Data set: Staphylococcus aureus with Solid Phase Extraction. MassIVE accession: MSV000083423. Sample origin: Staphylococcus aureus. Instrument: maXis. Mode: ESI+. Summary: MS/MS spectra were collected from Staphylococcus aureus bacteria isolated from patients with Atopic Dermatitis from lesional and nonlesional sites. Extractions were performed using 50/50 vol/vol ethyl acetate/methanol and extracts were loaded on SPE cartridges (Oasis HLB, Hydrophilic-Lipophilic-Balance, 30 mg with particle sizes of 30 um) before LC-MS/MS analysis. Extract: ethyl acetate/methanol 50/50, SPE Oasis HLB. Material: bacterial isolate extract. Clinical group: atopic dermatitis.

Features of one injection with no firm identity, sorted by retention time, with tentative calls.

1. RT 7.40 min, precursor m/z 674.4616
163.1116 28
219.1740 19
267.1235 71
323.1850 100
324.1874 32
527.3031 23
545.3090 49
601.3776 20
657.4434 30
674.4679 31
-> Likely formula C39H60O8 ([M+NH4]+, ion C39H64NO8+). Class: Benzene and substituted derivatives. Confidence 0.82.
Candidates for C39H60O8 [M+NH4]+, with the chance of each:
  0.49 CC(C)(C)c1cc(CCC(=O)OCC(CO)(CO)COC(=O)CCc2cc(C(C)(C)C)c(O)c(C(C)(C)C)c2)cc(C(C)(C)C)c1O
  0.51 none of these
Peak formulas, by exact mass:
  163.1116 = C11H15O+
  219.1740 = C15H23O+
  267.1235 = C14H19O5+
  323.1850 = C18H27O5+
  545.3090 = C31H45O8+
  601.3776 = C35H53O8+
  674.4679 = C39H64NO8+ (precursor)

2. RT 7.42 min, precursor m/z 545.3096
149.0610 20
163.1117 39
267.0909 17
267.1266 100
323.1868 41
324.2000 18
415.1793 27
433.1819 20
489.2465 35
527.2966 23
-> Best ion formula, uncertain: C31H45O8+. This scan alone may not settle the call.

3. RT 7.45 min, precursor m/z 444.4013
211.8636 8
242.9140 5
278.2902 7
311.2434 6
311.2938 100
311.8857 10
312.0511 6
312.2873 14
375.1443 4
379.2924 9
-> Ranked ion formulas (unconfirmed): C26H54NO4+ 0.13.

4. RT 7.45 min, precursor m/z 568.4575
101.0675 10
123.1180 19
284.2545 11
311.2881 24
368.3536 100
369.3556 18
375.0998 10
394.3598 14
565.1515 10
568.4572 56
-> Likely formula C33H61NO6 ([M+H]+, ion C33H62NO6+). This scan alone may not settle the call. Confidence 0.79.
Candidates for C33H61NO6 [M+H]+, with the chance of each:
  0.16 CCCCCCCCCCCCCCCCCC(=O)OCCN1C(C)(C)CC(OC(=O)CCC(=O)O)CC1(C)C (in silico)
  0.84 none of these
Peak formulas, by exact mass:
  123.1180 = C9H15+
  284.2545 = C17H34NO2+
  368.3536 = C23H46NO2+
  568.4572 = C33H62NO6+ (precursor)

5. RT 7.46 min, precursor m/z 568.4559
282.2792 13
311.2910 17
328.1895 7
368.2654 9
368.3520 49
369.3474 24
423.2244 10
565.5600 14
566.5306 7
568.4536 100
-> Likely formula C33H61NO6 ([M+H]+, ion C33H62NO6+). This scan alone may not settle the call. Confidence 0.77.
Candidates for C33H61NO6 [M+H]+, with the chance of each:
  0.15 CCCCCCCCCCCCCCCCCC(=O)OCCN1C(C)(C)CC(OC(=O)CCC(=O)O)CC1(C)C (in silico)
  0.85 none of these
Peak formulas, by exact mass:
  282.2792 = C18H36NO+
  311.2910 = C20H39O2+
  368.3520 = C23H46NO2+
  568.4536 = C33H62NO6+ (precursor)

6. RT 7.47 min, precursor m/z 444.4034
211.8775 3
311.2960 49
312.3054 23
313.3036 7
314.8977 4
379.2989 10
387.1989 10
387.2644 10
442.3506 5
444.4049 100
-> Best ion formula, uncertain: C26H54NO4+.

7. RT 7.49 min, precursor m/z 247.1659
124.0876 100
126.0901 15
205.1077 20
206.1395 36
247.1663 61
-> Best ion formula, uncertain: C12H19N6+. This scan alone may not settle the call. Confidence 0.87.
Peak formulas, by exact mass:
  124.0876 = C6H10N3+
  206.1395 = C10H16N5+
  247.1663 = C12H19N6+ (precursor)

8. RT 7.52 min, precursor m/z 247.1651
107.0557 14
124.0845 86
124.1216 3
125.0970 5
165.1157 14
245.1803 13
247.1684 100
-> Ion formula C12H19N6+; adduct and structure open. This scan alone may not settle the call. Some main peaks are unassigned, so the spectrum may be mixed.
